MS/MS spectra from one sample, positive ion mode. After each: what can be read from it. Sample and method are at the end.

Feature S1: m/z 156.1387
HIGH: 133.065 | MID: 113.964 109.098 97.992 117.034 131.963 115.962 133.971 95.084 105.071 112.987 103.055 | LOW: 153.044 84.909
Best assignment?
Best ion formula, uncertain: C9H18NO+. May be an in-source fragment. Some main peaks are unassigned, so the spectrum may be mixed. tR 4.9 min.

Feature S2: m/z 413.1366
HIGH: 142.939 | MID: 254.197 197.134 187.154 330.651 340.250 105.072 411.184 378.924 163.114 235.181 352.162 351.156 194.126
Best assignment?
Formula: undetermined. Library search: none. tR 5.1 min.

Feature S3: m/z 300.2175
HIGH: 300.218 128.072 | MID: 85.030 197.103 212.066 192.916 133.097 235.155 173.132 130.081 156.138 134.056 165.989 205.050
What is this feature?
Ion formula C16H30NO4+; adduct and structure open. A better scan would help confirm this. tR 5.1 min.

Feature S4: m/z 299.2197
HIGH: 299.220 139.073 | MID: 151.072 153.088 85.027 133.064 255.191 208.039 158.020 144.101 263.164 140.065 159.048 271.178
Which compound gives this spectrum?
Formula: undetermined. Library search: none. tR 4.9 min.

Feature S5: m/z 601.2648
HIGH: 299.140 [C17H19N2O3+] | MID: 300.141 601.266 [C33H37N4O7+ (precursor)] 285.126 [C19H15N3+•] 303.136 [C19H17N3O+•] | LOW: 271.144 [C16H19N2O2+] 225.104 297.123 [C17H17N2O3+] 211.129 [C7H19N2O5+] 301.147 583.255 [C33H35N4O6+ loss of H2O] 272.144 239.117 257.123
Identity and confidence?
Likely formula C33H36N4O7 ([M+H]+, ion C33H37N4O7+). Likely class: Tetrapyrroles and derivatives. (p = 0.90). tR 5.2 min.

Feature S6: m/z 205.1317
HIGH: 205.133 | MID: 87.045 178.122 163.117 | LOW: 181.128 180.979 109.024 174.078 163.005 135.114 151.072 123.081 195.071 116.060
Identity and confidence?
Best ion formula, uncertain: C10H18N2NaO+. A better scan would help confirm this. tR 4.9 min.

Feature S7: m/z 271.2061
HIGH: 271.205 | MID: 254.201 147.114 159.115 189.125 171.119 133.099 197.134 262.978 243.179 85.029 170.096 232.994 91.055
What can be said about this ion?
Ion formula C19H27O+; adduct and structure open. A better scan would help confirm this. Some main peaks are unassigned, so the spectrum may be mixed. tR 5.1 min.

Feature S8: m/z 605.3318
HIGH: 357.185 [C25H25O2+] | MID: 605.331 180.101 [C10H14NO2+] 142.940 303.168 299.143 [C22H19O+] 313.990 164.071 [C9H10NO2+] 327.076 [C20H11N2O3+] 129.058 [C9H7N+•] 181.099 314.925 448.072 603.326
Best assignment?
Best ion formula, uncertain: C34H45N4O6+. A better scan would help confirm this. (p = 0.55). tR 5.0 min.

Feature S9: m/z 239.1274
HIGH: 163.076 [C10H11O2+ loss of C3H8O2] 105.034 [C7H5O+ loss of C6H14O3] | MID: 164.079 117.089 155.117 117.073 181.122 [C11H17O2+ loss of C2H2O2] 220.131 109.107 177.160 199.005 | LOW: 77.038 [C6H5+ loss of C7H14O4] 106.037 153.994
Best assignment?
Likely formula C13H18O4 ([M+H]+, ion C13H19O4+). (p = 0.80). tR 5.2 min.
Possible structures for C13H18O4 [M+H]+ (probability): 1-(2-hydroxypropoxy)propan-2-yl benzoate, CC(O)COCC(C)OC(=O)c1ccccc1 (29%); 1-(1-hydroxypropan-2-yloxy)propan-2-yl benzoate, CC(CO)OCC(C)OC(=O)c1ccccc1 (7%); none of these (64%)

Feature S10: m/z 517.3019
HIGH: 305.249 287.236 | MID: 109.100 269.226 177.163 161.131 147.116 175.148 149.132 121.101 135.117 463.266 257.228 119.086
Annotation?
Ion formula C26H45O10+; adduct and structure open. A better scan would help confirm this. tR 5.2 min.

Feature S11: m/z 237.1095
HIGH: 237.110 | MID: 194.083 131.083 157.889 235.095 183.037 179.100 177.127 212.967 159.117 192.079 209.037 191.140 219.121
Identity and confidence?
Formula: undetermined. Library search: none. tR 4.9 min.

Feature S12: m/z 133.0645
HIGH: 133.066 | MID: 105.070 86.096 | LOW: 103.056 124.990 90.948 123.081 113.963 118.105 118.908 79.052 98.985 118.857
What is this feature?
Neutral losses: CO to 105.070. Fragments with one fitting formula: 105.070 C8H9+, 86.096 C5H12N+. Commonly read as 86.096 (leucine or isoleucine immonium), though other structures fit. Formula: undetermined. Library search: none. tR 4.9 min.

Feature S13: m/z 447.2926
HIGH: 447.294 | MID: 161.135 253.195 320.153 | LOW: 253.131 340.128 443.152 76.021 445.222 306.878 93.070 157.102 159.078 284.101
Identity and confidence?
Fragments with one fitting formula: 157.102 C12H13+, 93.070 C7H9+. Formula: undetermined. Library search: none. tR 5.1 min.

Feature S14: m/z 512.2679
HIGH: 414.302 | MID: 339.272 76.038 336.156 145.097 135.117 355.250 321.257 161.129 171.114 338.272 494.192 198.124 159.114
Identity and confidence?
Best ion formula, uncertain: C26H42NO7S+. tR 5.2 min.

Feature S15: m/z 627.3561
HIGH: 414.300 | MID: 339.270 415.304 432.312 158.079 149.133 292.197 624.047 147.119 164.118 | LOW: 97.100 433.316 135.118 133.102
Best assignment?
Likely formula C32H51NO11 ([M+H]+, ion C32H52NO11+). The selected precursor is its M+1 isotope peak. (p = 0.75). tR 4.9 min.

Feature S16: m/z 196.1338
HIGH: 136.111 [C9H14N+ loss of C2H4O2] | MID: 196.133 [C11H18NO2+ (precursor)] 109.102 108.081 [C7H10N+ loss of C4H8O2] 138.062 190.990 119.086 [C9H11+ loss of C2H7NO2] 186.083 136.047 172.977 85.064 | LOW: 141.037 150.086 161.131
What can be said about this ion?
Best ion formula, uncertain: C11H18NO2+. (p = 0.74). tR 5.2 min.

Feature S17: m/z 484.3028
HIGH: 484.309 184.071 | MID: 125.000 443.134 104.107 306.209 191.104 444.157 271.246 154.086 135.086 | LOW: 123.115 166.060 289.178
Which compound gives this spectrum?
Fragments with one fitting formula: 104.107 C5H14NO+. Commonly read as 104.107 (choline), though other structures fit. Formula: undetermined. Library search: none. tR 5.1 min.

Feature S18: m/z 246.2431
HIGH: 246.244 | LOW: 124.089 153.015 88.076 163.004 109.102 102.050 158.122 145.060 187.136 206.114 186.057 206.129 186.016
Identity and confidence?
Best ion formula, uncertain: C14H32NO2+. tR 5.1 min.

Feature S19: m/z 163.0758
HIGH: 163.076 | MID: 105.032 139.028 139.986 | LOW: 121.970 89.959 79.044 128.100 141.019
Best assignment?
Ion formula C10H11O2+; adduct and structure open. A better scan would help confirm this. tR 5.1 min.

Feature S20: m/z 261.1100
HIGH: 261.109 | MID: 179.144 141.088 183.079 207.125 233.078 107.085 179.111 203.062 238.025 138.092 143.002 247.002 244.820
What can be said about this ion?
Best ion formula, uncertain: C13H18NaO4+. A better scan would help confirm this. Some main peaks are unassigned, so the spectrum may be mixed. tR 5.0 min.

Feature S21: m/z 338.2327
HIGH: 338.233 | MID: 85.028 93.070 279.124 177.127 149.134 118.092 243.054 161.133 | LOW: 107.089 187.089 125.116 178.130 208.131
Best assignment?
Ion formula C19H32NO4+; adduct and structure open. tR 5.2 min.

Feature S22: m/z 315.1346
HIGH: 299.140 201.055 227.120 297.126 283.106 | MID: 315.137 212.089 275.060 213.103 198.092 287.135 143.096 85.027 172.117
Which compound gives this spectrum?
Best ion formula, uncertain: C17H19N2O4+. tR 5.0 min.

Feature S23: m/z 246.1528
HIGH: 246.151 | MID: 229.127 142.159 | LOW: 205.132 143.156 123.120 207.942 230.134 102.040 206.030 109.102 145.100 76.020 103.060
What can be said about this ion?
Neutral losses: NH3 to 229.127. Fragments with one fitting formula: 142.159 C9H20N+, 109.102 C8H13+. Formula: undetermined. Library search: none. tR 5.2 min.

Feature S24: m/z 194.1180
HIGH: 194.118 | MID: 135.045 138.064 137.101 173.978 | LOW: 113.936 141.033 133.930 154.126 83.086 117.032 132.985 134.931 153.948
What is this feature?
Best ion formula, uncertain: C11H16NO2+. tR 5.0 min.

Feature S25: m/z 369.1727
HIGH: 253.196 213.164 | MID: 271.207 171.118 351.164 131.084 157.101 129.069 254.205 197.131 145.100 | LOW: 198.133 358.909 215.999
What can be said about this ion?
Ion formula C19H29O5S+; adduct and structure open. tR 5.1 min.

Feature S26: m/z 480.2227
HIGH: 304.190 [C18H26NO3+ loss of C6H8O6] | MID: 302.167 [C22H22O+•] 123.042 305.196 [C15H29O6+ loss of C9H5NO3] 112.076 [C6H10NO+] | LOW: 433.151 157.121 129.076 303.177 405.125 194.157 306.196 159.115 141.019 [C6H5O4+]
What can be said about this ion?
Best ion formula, uncertain: C24H34NO9+. (p = 0.89). tR 4.9 min.

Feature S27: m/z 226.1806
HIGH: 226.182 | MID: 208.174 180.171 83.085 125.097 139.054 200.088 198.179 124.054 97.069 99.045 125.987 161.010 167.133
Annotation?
Fragments with one fitting formula: 83.085 C6H11+. Formula: undetermined. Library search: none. tR 5.2 min.

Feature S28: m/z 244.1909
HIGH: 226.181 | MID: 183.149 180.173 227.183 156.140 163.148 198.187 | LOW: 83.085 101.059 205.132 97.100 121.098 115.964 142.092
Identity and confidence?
Likely N-Undecanoylglycine, CCCCCCCCCCC(=O)NCC(=O)O or a close isomer (C13H25NO3, [M+H]+). tR 5.2 min.

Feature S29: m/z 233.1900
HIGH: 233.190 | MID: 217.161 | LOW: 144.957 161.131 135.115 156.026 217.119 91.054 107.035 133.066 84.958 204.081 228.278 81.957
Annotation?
Best ion formula, uncertain: C16H25O+. tR 5.0 min.

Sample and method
Organism: Homo sapiens
Acquired on: maXis 4G
Preparation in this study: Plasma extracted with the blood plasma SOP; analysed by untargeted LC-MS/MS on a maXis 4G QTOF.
Material: blood plasma
Clinical group: healthy
Data set: Nobel twin study blood plasma
Tags: blood, serum, twins, NAFLD, Cirrhosis
